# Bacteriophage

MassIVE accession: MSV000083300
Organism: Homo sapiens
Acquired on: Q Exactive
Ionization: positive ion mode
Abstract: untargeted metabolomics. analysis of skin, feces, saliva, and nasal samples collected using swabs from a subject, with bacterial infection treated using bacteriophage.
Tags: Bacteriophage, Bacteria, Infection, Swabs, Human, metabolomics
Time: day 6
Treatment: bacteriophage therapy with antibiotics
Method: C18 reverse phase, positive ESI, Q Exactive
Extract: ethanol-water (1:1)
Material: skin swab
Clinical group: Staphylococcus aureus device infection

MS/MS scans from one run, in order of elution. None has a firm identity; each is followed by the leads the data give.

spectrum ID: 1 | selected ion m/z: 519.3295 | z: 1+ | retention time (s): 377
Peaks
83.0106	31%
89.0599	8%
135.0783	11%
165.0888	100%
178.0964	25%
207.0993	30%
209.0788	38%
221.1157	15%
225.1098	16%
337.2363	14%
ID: Small ions: 89.0599 C4H9O2+. Candidate ion formulas, none certain: C28H48NaO7+, score 0.28.

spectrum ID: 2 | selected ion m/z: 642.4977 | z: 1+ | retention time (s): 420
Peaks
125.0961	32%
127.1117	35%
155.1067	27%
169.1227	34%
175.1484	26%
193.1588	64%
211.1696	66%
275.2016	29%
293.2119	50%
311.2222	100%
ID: Small ions: 169.1227 C10H17O2+, 155.1067 C9H15O2+, 127.1117 C8H15O+, 125.0961 C8H13O+.

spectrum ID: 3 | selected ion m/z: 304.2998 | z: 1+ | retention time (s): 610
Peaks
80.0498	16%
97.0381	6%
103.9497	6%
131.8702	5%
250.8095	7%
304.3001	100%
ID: Ion formula C21H38N+; adduct and structure open.
